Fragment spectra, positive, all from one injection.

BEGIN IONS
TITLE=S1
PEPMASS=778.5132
778.5149 49 C36H76NO16+ precursor
761.4780 6
697.3649 5
413.2693 14 C26H37O4+
392.2924 14 C24H40O4+•
391.2855 81 C24H39O4+
391.1151 11
374.2699 8 C23H36NO3+
373.2765 41 C24H37O3+
356.2594 9 C23H34NO2+
355.2638 78 C24H35O2+
355.1883 5
353.2502 6 C24H33O2+
353.2139 5 C23H29O3+
337.2584 16 C17H37O6+
335.0878 5
325.2551 5 C23H33O+
310.2686 13 C23H34+•
309.2586 46 C23H33+
227.1434 6 C16H19O+
215.1771 8
213.1652 8 C16H21+
173.1397 6
172.1414 17
171.1386 100 C10H19O2+
155.0711 5 C8H11O3+
133.0846 22
89.0577 10
END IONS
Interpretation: [M+NH4]+ of C36H72O16; best candidate, uncertain: CCCCCCCC(=O)OCCOCCOCCOCCOCCOCCOCCOCCOCCOCCOCCOCCOCCOCCO. RT = 303 s.
Possible structures for C36H72O16 [M+NH4]+ (probability): CCCCCCCC(=O)OCCOCCOCCOCCOCCOCCOCCOCCOCCOCCOCCOCCOCCOCCO, p=0.64; CCCCC(CC)C(=O)OCCOCCOCCOCCOCCOCCOCCOCCOCCOCCOCCOCCOCCOCCO, p=0.04; not listed, p=0.32

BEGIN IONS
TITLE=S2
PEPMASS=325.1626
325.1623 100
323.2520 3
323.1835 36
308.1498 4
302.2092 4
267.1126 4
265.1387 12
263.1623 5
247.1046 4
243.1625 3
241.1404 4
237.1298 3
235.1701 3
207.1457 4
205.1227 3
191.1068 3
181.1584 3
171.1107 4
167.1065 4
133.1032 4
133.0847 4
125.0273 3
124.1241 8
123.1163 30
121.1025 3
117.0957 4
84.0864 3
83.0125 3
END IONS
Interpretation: Best ion formula, uncertain: C15H26NaO6+. This scan alone may not settle the call. RT = 300 s

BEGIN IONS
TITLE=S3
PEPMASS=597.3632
597.3633 11 C33H49N4O6+ precursor
306.1927 9 C14H28NO6+
305.1863 39 C17H25N2O3+
181.1036 4
180.1031 100 C10H14NO2+
126.0917 5 C7H12NO+
END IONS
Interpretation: [M+H]+ of C33H48N4O6; best candidate, uncertain: Stercobilinogen, CCC1C(=O)NC(Cc2[nH]c(Cc3[nH]c(CC4NC(=O)C(C)C4CC)c(C)c3CCC(=O)O)c(CCC(=O)O)c2C)C1C. RT = 289 s.
Possible structures for C33H48N4O6 [M+H]+ (probability): Stercobilinogen, CCC1C(=O)NC(Cc2[nH]c(Cc3[nH]c(CC4NC(=O)C(C)C4CC)c(C)c3CCC(=O)O)c(CCC(=O)O)c2C)C1C, p=0.70; not listed, p=0.30

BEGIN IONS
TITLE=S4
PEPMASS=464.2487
462.3251 16
428.2954 7
403.1090 7
387.2027 34 C19H31O8+
387.1597 9
346.6591 8
343.1565 7
327.1761 13
286.1490 8
276.1904 9
271.1244 9
267.1608 7 C15H23O4+
263.1802 15
262.1833 26
231.1922 8
216.1810 7
207.1345 11
187.1467 15
159.1251 7
151.0728 7
148.1199 18
147.1165 100 C11H15+
135.1152 7
133.0984 7
119.0871 15 C9H11+
105.0707 10 C8H9+
96.0431 6
85.0629 7
END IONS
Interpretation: Best ion formula, uncertain: C21H38NO10+. This scan alone may not settle the call. RT = 292 s

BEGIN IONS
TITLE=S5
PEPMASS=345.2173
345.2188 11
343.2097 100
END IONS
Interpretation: Best ion formula, uncertain: C20H29N2O3+. This scan alone may not settle the call. Much of the strong signal is not assigned to this ion. RT = 289 s

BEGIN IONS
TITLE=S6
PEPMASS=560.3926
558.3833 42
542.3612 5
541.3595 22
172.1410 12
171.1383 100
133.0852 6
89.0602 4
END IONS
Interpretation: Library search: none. Tentative formulas, best first: C33H54NO6+ (63% of fragment height). RT = 298 s

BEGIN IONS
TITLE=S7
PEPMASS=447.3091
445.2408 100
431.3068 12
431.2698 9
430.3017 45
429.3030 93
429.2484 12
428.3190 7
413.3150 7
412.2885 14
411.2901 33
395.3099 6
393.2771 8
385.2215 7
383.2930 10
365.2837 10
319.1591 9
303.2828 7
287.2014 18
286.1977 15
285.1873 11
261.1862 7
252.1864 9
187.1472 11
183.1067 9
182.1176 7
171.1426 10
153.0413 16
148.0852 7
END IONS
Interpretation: Ion formula C27H43O5+; adduct and structure open. This scan alone may not settle the call. Much of the strong signal is not assigned to this ion. RT = 297 s

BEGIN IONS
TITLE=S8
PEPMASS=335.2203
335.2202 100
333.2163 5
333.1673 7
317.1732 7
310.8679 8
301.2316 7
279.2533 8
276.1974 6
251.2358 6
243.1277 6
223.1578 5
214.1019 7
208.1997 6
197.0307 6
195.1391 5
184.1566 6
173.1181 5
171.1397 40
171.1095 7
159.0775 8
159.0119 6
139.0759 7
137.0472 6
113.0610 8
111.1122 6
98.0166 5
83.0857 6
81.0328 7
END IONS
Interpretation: Best ion formula, uncertain: C18H32NaO4+. This scan alone may not settle the call. RT = 292 s

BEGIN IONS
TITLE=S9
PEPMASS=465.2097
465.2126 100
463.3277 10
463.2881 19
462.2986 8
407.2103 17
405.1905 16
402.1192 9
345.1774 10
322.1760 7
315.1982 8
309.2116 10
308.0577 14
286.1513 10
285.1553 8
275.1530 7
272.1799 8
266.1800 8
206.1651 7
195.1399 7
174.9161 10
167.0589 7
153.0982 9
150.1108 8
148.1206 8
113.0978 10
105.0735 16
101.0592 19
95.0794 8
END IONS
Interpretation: Best ion formula, uncertain: C22H34NaO9+. This scan alone may not settle the call. RT = 288 s

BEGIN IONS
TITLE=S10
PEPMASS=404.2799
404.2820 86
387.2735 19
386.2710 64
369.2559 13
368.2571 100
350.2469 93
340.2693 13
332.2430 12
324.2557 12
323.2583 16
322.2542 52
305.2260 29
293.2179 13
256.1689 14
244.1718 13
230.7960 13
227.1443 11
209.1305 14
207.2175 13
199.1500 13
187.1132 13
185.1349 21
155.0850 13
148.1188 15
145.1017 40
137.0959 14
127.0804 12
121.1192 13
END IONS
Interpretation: Ion formula C24H38NO4+; adduct and structure open. RT = 293 s

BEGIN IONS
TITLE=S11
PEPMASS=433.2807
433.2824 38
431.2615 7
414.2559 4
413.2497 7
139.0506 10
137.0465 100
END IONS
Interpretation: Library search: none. Tentative formulas, best first: C23H37N4O4+ (57% of fragment height). Small ions: 139.0506 C6H7N2O2+. RT = 290 s

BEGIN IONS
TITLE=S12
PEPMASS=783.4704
783.4734 100 C36H72NaO16+ precursor
779.5385 5
743.3665 3
429.2314 2 C25H33O6+
413.2652 4
411.1972 4
395.1692 2
393.2871 4
392.2862 11
391.2846 35
391.2369 4
391.1135 4
389.2645 3
374.2777 3
373.2760 17 C24H37O3+
371.2574 3
357.2755 4
356.2647 5
355.2639 24
337.2531 6
310.2644 7
309.2586 14 C23H33+
199.1443 3
171.1408 4
169.1309 2
145.1039 6
135.1165 3 C10H15+
133.0848 4
END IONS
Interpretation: [M+Na]+ of C36H72O16; best candidate, uncertain: CCCCCCCC(=O)OCCOCCOCCOCCOCCOCCOCCOCCOCCOCCOCCOCCOCCOCCO. Another ion of the same compound would help confirm this. RT = 303 s

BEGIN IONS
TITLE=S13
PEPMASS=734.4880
734.4888 74 C34H72NO15+ precursor
718.4666 7
717.4589 7
595.3304 5
343.1259 9 C12H23O11+
215.1662 5 C12H23O3+
177.1149 5
172.1402 17
171.1390 100 C10H19O2+
133.0864 11 C6H13O3+
89.0603 13 C4H9O2+
END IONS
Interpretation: Likely CCCCCCCC(=O)OCCOCCOCCOCCOCCOCCOCCOCCOCCOCCOCCOCCOCCO (C34H68O15, [M+NH4]+). RT = 301 s.
Possible structures for C34H68O15 [M+NH4]+ (probability): CCCCCCCC(=O)OCCOCCOCCOCCOCCOCCOCCOCCOCCOCCOCCOCCOCCO, p=0.71; CCCCC(CC)C(=O)OCCOCCOCCOCCOCCOCCOCCOCCOCCOCCOCCOCCOCCO, p=0.04; not listed, p=0.25

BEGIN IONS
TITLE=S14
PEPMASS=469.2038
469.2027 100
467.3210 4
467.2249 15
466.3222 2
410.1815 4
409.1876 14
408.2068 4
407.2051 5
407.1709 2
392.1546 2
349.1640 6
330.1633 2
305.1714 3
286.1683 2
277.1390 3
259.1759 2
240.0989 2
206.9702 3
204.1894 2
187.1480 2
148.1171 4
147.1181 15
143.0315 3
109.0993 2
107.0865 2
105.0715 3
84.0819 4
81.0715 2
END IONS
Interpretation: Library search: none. No confident formula. Small ions: 147.1181 C11H15+, 107.0865 C8H11+, 84.0819 C5H10N+. Commonly read as 84.0819 (lysine or pipecolate immonium), though other structures fit. RT = 292 s

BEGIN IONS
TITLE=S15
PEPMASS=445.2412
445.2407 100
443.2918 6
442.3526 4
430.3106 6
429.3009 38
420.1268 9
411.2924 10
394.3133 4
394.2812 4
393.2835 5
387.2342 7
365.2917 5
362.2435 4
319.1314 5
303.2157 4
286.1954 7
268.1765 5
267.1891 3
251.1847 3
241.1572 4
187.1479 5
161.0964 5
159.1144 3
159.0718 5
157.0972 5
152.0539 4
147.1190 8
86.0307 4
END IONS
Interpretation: Ion formula C20H38NaO9+; adduct and structure open. This scan alone may not settle the call. RT = 296 s

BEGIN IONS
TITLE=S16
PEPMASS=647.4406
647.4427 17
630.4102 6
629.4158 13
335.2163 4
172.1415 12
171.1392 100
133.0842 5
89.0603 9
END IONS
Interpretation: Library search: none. No confident formula. Small ions: 171.1392 C10H19O2+, 89.0603 C4H9O2+. RT = 300 s

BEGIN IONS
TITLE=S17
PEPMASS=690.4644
690.4647 66 C32H68NO14+ precursor
674.4442 7
673.4320 13
303.2187 5 C16H31O5+
172.1407 16
171.1380 100 C10H19O2+
133.0865 7 C6H13O3+
89.0602 8 C4H9O2+
END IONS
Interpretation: Likely CCCCCCCC(=O)OCCOCCOCCOCCOCCOCCOCCOCCOCCOCCOCCOCCO (C32H64O14, [M+NH4]+). RT = 300 s.
Possible structures for C32H64O14 [M+NH4]+ (probability): CCCCCCCC(=O)OCCOCCOCCOCCOCCOCCOCCOCCOCCOCCOCCOCCO, p=0.76; not listed, p=0.24

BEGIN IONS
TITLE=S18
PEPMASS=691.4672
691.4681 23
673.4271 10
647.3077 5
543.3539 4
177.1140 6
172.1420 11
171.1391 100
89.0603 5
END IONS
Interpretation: Likely CCCCCCCC(=O)OCCOCCOCCOCCOCCOCCOCCOCCOCCOCCOCCOCCO (C32H64O14, [M+NH4]+). What was isolated is the M+1 isotope of that ion. RT = 301 s

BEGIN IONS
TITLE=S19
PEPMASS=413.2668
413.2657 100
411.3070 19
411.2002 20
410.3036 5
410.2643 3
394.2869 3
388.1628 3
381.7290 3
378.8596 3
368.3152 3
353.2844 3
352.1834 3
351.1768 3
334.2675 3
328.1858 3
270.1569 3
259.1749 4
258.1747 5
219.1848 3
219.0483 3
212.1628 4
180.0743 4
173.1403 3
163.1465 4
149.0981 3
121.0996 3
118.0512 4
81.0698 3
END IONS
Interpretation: Best ion formula, uncertain: C24H38NaO4+. This scan alone may not settle the call. RT = 294 s

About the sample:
Organism: Homo sapiens
Mass spectrometer: maXis
Study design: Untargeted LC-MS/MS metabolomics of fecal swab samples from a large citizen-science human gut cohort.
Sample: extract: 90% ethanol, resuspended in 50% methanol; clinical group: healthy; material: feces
Title: AmericanGut3K dataset
